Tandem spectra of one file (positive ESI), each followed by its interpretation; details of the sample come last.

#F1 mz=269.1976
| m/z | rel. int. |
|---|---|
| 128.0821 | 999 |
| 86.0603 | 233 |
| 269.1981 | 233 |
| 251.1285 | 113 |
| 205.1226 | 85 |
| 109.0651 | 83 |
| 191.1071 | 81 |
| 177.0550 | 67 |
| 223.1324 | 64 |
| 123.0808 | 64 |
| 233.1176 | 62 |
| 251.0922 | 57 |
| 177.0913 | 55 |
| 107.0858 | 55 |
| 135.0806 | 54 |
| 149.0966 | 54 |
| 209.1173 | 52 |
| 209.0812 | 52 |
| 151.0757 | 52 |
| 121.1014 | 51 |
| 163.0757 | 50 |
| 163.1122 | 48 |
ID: Candidate ion formulas, none certain: C13H25N4O2+ (57% of fragment height). By mass alone: 128.0821 C5H10N3O+, 121.1014 C9H13+, 107.0858 C8H11+, 86.0603 C4H8NO+. RT = 352 s

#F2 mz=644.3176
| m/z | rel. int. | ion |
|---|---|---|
| 89.0600 | 999 | C4H9O2+ |
| 133.0862 | 654 |  |
| 547.3339 | 372 | C24H51O13+ (loss of H3NO3S) |
| 177.1128 | 227 | C8H17O4+ |
| 87.0443 | 149 | C4H7O2+ |
| 564.3614 | 110 |  |
| 86.0968 | 80 |  |
| 184.0753 | 62 | C12H10NO+ |
| 310.1302 | 46 |  |
| 85.0285 | 41 | C4H5O2+ |
| 412.9630 | 41 |  |
| 138.0916 | 39 |  |
| 221.1378 | 36 |  |
| 170.1176 | 36 |  |
| 274.1097 | 33 |  |
| 131.0706 | 33 |  |
| 192.0636 | 31 |  |
| 179.0712 | 27 |  |
ID: [M+NH4]+ of C24H50O16S; best candidate, uncertain: O=S(=O)(O)OCCOCCOCCOCCOCCOCCOCCOCCOCCOCCOCCOCCO. Confidence 0.63. RT = 246 s.
Chance of each structure for C24H50O16S [M+NH4]+: O=S(=O)(O)OCCOCCOCCOCCOCCOCCOCCOCCOCCOCCOCCOCCO, p=63%; none of these, p=37%

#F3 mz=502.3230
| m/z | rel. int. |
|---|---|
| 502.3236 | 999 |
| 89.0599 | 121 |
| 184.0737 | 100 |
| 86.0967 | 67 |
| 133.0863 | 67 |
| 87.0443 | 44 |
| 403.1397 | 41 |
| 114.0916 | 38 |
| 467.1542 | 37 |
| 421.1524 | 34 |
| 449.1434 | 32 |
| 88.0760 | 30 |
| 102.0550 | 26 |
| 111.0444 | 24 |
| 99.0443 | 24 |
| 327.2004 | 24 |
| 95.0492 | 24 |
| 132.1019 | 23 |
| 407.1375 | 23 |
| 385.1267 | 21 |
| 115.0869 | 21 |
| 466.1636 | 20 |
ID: By mass alone: 132.1019 C6H14NO2+, 115.0869 C5H11N2O+, 114.0916 C6H12NO+, 111.0444 C6H7O2+, 102.0550 C4H8NO2+, 99.0443 C5H7O2+, 95.0492 C6H7O+, 89.0599 C4H9O2+, 88.0760 C4H10NO+, 87.0443 C4H7O2+, 86.0967 C5H12N+. RT = 226 s

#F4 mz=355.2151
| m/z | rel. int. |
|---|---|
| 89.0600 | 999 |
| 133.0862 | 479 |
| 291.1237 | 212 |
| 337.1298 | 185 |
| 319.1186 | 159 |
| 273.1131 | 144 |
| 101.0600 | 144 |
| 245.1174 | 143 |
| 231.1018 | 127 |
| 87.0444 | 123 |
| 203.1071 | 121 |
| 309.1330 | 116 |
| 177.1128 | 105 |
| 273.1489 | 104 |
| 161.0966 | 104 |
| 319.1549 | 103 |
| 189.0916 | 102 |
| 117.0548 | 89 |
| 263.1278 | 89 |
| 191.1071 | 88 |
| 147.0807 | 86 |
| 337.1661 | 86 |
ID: By mass alone: 117.0548 C5H9O3+, 101.0600 C5H9O2+, 89.0600 C4H9O2+, 87.0444 C4H7O2+. RT = 278 s

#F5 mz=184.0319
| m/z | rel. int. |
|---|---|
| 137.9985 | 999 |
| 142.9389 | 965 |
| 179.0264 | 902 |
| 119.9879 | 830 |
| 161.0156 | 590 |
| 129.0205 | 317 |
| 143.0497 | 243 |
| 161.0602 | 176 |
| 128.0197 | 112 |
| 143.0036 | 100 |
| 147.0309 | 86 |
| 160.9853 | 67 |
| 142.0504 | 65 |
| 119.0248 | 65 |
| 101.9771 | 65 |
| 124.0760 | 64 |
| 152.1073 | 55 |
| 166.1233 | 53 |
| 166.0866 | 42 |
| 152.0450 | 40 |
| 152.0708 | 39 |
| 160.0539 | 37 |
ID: Unknown. RT = 45 s

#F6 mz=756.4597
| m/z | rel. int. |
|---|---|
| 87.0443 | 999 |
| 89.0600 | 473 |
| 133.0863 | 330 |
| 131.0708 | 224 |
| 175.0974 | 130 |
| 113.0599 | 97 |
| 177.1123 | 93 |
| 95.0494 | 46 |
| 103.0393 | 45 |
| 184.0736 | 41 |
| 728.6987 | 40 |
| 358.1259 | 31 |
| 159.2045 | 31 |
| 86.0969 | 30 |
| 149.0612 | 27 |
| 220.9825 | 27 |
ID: By mass alone: 131.0708 C6H11O3+, 113.0599 C6H9O2+, 89.0600 C4H9O2+, 87.0443 C4H7O2+. RT = 282 s

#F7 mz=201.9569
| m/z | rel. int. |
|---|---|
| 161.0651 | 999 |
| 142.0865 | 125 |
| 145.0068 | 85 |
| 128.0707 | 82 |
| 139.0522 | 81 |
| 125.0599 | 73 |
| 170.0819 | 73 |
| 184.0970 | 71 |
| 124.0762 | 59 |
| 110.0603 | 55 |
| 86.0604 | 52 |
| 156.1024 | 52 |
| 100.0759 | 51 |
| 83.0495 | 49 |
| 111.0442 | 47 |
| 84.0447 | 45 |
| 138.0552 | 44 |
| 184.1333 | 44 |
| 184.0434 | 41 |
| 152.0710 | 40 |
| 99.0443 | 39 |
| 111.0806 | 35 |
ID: No confident match or formula. RT = 174 s

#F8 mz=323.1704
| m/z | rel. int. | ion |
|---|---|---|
| 103.0392 | 999 | C4H7O3+ |
| 89.0599 | 311 | C4H9O2+ |
| 87.0443 | 276 | C4H7O2+ |
| 305.1125 | 175 |  |
| 133.0862 | 141 |  |
| 305.1495 | 116 |  |
| 147.0655 | 115 | C6H11O4+ |
| 131.0704 | 65 | C6H11O3+ |
| 277.1163 | 63 |  |
| 273.1243 | 59 |  |
| 260.0927 | 53 |  |
| 306.0980 | 53 |  |
| 291.1346 | 50 |  |
| 191.0917 | 49 | C8H15O5+ |
| 103.0756 | 43 | C5H11O2+ |
| 234.1133 | 42 |  |
| 287.0977 | 39 |  |
| 259.1003 | 38 |  |
| 287.1344 | 34 |  |
| 173.0961 | 33 |  |
| 232.0976 | 32 |  |
| 291.0980 | 32 |  |
ID: C14H27O8+; most likely C14H26O8 as [M+H]+. No structure assigned. Confidence 0.75. RT = 194 s.
Chance of each structure for C14H26O8 [M+H]+: 1,4,7,10,13,16,19-heptaoxacyclohenicosan-2-one, O=C1COCCOCCOCCOCCOCCOCCO1, p=16%; none of these, p=84%

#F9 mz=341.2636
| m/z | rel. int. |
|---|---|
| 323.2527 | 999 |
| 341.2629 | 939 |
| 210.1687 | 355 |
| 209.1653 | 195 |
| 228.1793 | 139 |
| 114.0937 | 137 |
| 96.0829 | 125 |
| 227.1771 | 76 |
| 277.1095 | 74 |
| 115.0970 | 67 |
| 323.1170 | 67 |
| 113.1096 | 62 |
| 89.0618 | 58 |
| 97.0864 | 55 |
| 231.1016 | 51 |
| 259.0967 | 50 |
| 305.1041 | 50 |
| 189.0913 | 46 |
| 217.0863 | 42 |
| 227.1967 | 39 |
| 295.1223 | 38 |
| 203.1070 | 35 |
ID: Best ion formula, uncertain: C18H34N3O3+. What was isolated is the M+1 isotope of that ion. RT = 225 s

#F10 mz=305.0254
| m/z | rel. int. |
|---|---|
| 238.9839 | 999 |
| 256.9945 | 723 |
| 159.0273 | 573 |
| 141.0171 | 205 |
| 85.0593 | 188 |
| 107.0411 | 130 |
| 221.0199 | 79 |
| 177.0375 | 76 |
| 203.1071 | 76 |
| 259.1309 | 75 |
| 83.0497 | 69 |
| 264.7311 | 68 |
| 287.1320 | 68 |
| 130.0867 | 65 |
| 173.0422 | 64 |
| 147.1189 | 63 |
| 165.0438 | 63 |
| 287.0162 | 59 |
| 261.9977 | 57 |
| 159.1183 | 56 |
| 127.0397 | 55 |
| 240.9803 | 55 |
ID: By mass alone: 83.0497 C5H7O+. RT = 52 s

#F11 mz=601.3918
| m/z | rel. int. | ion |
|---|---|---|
| 214.1443 | 999 | C11H20NO3+ |
| 584.3652 | 306 | C27H54NO12+ (loss of NH3) |
| 89.0600 | 210 | C4H9O2+ |
| 170.1179 | 172 | C9H16NO2+ |
| 215.1284 | 169 | C11H19O4+ |
| 133.0862 | 133 |  |
| 303.1804 | 76 | C15H27O6+ |
| 107.0856 | 73 | C8H11+ |
| 259.1550 | 63 | C13H23O5+ |
| 125.0965 | 56 | C8H13O+ |
| 135.0810 | 46 | C9H11O+ |
| 97.1015 | 46 | C7H13+ |
| 346.2237 | 45 |  |
| 153.0912 | 41 | C9H13O2+ |
| 566.3560 | 36 |  |
| 302.1951 | 36 |  |
| 258.1702 | 31 |  |
| 201.1124 | 30 |  |
| 99.0443 | 25 |  |
| 196.1340 | 23 |  |
| 79.0545 | 23 |  |
| 177.1124 | 23 |  |
ID: Best ion formula, uncertain: C27H57N2O12+. This ion alone may not settle the call. Confidence 0.89. RT = 354 s

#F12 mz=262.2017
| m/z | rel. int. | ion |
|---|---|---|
| 262.2024 | 999 | C13H28NO4+ (precursor) |
| 200.1649 | 812 | C11H22NO2+ (loss of C2H6O2) |
| 182.1544 | 312 | C11H20NO+ (loss of C2H8O3) |
| 169.0863 | 115 |  |
| 109.0651 | 49 | C7H9O+ |
| 101.0599 | 44 | C5H9O2+ |
| 244.1703 | 30 |  |
| 234.1492 | 25 |  |
| 227.0922 | 21 |  |
| 95.0859 | 20 |  |
| 123.0807 | 20 |  |
| 244.0983 | 20 |  |
| 216.1018 | 19 |  |
| 227.1280 | 19 |  |
| 221.1155 | 18 |  |
| 199.0967 | 17 |  |
| 244.1323 | 17 |  |
| 121.1017 | 15 |  |
| 81.0703 | 14 |  |
| 93.0701 | 14 |  |
| 97.0652 | 13 |  |
| 244.0623 | 13 |  |
ID: C13H28NO4+; most likely C13H27NO4 as [M+H]+. No structure assigned. Confidence 0.86. RT = 226 s

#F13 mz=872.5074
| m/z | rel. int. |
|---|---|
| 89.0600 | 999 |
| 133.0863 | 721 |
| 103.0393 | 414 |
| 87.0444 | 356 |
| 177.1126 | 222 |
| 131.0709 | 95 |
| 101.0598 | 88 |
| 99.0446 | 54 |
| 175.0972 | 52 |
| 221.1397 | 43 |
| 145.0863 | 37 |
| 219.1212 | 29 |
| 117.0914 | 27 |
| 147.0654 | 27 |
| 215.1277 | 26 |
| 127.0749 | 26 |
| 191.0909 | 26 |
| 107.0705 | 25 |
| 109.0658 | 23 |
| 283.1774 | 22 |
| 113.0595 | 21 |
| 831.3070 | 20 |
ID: By mass alone: 131.0709 C6H11O3+, 103.0393 C4H7O3+, 101.0598 C5H9O2+, 99.0446 C5H7O2+, 89.0600 C4H9O2+, 87.0444 C4H7O2+. RT = 303 s

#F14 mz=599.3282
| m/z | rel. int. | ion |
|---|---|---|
| 215.1284 | 999 | C11H19O4+ |
| 259.1547 | 130 | C13H23O5+ |
| 103.0392 | 111 | C4H7O3+ |
| 89.0599 | 82 | C4H9O2+ |
| 303.1805 | 75 | C15H27O6+ |
| 125.0964 | 59 | C8H13O+ |
| 97.1016 | 54 | C7H13+ |
| 133.0862 | 52 |  |
| 87.0442 | 40 |  |
| 107.0858 | 39 |  |
| 99.0441 | 33 |  |
| 103.0755 | 33 |  |
| 197.1169 | 30 |  |
| 256.1918 | 27 |  |
| 347.2065 | 24 |  |
| 95.0493 | 21 |  |
| 228.1598 | 20 |  |
| 83.0859 | 20 |  |
| 109.0650 | 20 |  |
| 93.0701 | 20 |  |
| 135.0805 | 19 |  |
| 229.1628 | 17 |  |
ID: Best ion formula, uncertain: C27H51O14+. This ion alone may not settle the call. Confidence 0.90. RT = 413 s

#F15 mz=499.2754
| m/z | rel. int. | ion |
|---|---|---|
| 89.0600 | 999 | C4H9O2+ |
| 133.0863 | 605 |  |
| 87.0444 | 566 | C4H7O2+ |
| 111.0442 | 394 | C6H7O2+ |
| 99.0443 | 387 | C5H7O2+ |
| 155.0708 | 254 | C8H11O3+ |
| 83.0495 | 246 | C5H7O+ |
| 137.0602 | 206 | C8H9O2+ |
| 129.0547 | 161 | C6H9O3+ |
| 85.0289 | 146 | C4H5O2+ |
| 125.0601 | 139 | C7H9O2+ |
| 109.0651 | 138 | C7H9O+ |
| 249.1163 | 135 |  |
| 119.0861 | 124 | C9H11+ |
| 159.0809 | 121 | C11H11O+ |
| 173.0818 | 119 | C8H13O4+ |
| 95.0495 | 118 | C6H7O+ |
| 403.1423 | 113 |  |
| 121.0652 | 107 | C8H9O+ |
| 103.0395 | 105 | C4H7O3+ |
| 417.1569 | 105 |  |
| 123.0808 | 104 | C8H11O+ |
ID: C22H43O12+; most likely C22H42O12 as [M+H]+. No structure assigned. This scan alone may not settle the call. Confidence 0.87. RT = 243 s.
Chance of each structure for C22H42O12 [M+H]+: OCCOCCOCCOCCOC1COC2C(OCCOCCOCCOCCO)COC12, p=38%; O=C(CCCCC(=O)OCCOCCOCCOCCO)OCCOCCOCCOCCO, p=10%; none of these, p=52%

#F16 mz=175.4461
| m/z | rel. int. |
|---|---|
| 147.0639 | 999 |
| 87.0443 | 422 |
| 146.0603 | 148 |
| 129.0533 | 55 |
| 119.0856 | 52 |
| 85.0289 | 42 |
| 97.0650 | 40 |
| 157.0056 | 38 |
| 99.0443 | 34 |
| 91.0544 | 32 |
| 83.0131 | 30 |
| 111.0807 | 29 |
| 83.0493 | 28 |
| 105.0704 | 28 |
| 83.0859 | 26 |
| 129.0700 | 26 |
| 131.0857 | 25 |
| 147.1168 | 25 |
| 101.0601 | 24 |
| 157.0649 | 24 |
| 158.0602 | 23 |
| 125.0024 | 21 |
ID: No confident match or formula. RT = 171 s

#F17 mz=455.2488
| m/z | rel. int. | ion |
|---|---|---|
| 89.0599 | 999 | C4H9O2+ |
| 133.0862 | 599 |  |
| 111.0443 | 536 | C6H7O2+ |
| 87.0444 | 535 | C4H7O2+ |
| 99.0443 | 481 | C5H7O2+ |
| 373.1278 | 382 |  |
| 83.0494 | 306 | C5H7O+ |
| 227.1064 | 292 | C15H15O2+ |
| 391.1419 | 283 |  |
| 419.1332 | 264 |  |
| 437.1466 | 236 |  |
| 155.0705 | 226 | C8H11O3+ |
| 95.0494 | 208 | C6H7O+ |
| 355.1178 | 198 |  |
| 125.0599 | 198 | C7H9O2+ |
| 327.1237 | 192 |  |
| 129.0550 | 175 | C6H9O3+ |
| 345.1347 | 174 |  |
| 137.0600 | 167 | C8H9O2+ |
| 341.0973 | 167 |  |
| 109.0651 | 164 | C7H9O+ |
| 285.1136 | 162 |  |
ID: Best ion formula, uncertain: C20H39O11+. This ion alone may not settle the call. Confidence 0.86. RT = 229 s

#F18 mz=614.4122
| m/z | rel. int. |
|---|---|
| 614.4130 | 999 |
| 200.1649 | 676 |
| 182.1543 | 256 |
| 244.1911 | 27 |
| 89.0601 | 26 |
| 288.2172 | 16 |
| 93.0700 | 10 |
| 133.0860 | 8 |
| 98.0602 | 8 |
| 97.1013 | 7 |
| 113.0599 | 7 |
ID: Candidate ion formulas, none certain: C29H60NO12+ (100% of fragment height). Assuming C29H60NO12+: main product ions: 200.1649 C11H22NO2+, 182.1543 C11H20NO+. RT = 315 s

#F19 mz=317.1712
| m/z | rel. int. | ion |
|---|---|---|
| 245.1139 | 999 | C10H17N2O5+ (loss of C4H8O) |
| 186.1003 | 99 |  |
| 230.0903 | 80 |  |
| 300.1078 | 23 |  |
| 209.0928 | 22 |  |
| 282.1001 | 21 |  |
| 299.1342 | 21 |  |
| 285.1458 | 20 |  |
| 235.0608 | 18 |  |
| 135.0445 | 17 |  |
| 137.0706 | 17 |  |
| 86.0968 | 16 |  |
| 299.1666 | 16 |  |
| 125.0598 | 16 |  |
| 299.0674 | 15 |  |
| 217.0861 | 14 |  |
| 147.0809 | 13 |  |
| 193.0502 | 13 |  |
| 153.0549 | 13 |  |
| 119.0853 | 13 |  |
| 197.0952 | 13 |  |
| 170.0808 | 13 |  |
ID: C14H25N2O6+; most likely C14H24N2O6 as [M+H]+. No structure assigned. Likely class: Carboxylic acids and derivatives. Confidence 0.71. RT = 96 s

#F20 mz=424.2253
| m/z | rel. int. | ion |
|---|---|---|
| 406.2160 | 999 | C23H33ClNO3+ (loss of H2O) |
| 424.2295 | 235 | C23H35ClNO4+ (precursor) |
| 152.0708 | 169 | C8H10NO2+ |
| 234.1494 | 156 | C14H20NO2+ |
| 389.1581 | 115 |  |
| 126.0553 | 76 | C6H8NO2+ |
| 388.2115 | 72 |  |
| 407.1707 | 71 |  |
| 125.0600 | 66 | C7H9O2+ |
| 371.1470 | 58 |  |
| 119.0859 | 56 | C9H11+ |
| 343.1548 | 56 |  |
| 91.0543 | 50 | C7H7+ |
| 361.1658 | 50 |  |
| 95.0857 | 46 | C7H11+ |
| 93.0701 | 42 | C7H9+ |
| 109.0651 | 42 | C7H9O+ |
| 107.0857 | 42 | C8H11+ |
| 95.0495 | 40 | C6H7O+ |
| 79.0545 | 40 |  |
| 81.0702 | 39 |  |
| 325.1435 | 36 |  |
ID: C23H35ClNO4+; most likely C23H34ClNO4 as [M+H]+. No structure assigned. This scan alone may not settle the call. Confidence 0.84. RT = 350 s

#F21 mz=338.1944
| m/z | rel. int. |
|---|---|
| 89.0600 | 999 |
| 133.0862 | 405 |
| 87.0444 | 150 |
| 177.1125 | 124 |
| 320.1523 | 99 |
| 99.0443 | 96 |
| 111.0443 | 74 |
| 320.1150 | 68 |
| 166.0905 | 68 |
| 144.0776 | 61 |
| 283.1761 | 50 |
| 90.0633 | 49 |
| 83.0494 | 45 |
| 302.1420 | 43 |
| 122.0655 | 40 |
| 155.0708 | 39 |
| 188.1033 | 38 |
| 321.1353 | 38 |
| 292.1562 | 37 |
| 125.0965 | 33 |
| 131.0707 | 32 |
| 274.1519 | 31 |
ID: By mass alone: 111.0443 C6H7O2+, 99.0443 C5H7O2+, 89.0600 C4H9O2+, 87.0444 C4H7O2+. RT = 282 s

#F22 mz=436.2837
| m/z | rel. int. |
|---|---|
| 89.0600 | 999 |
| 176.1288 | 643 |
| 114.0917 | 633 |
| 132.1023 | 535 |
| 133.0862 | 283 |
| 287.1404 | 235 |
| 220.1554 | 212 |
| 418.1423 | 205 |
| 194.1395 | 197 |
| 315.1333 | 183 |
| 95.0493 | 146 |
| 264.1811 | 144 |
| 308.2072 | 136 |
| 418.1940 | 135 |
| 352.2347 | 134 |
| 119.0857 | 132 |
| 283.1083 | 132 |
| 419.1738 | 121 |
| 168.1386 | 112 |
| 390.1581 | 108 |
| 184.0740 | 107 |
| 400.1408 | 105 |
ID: Candidate ion formulas, none certain: C21H43NO6P+ (68% of fragment height). By mass alone: 168.1386 C10H18NO+, 132.1023 C6H14NO2+, 119.0857 C9H11+, 114.0917 C6H12NO+, 95.0493 C6H7O+, 89.0600 C4H9O2+. RT = 280 s

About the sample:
Source given for the study: environmental samples
Instrument: Q Exactive
Sample: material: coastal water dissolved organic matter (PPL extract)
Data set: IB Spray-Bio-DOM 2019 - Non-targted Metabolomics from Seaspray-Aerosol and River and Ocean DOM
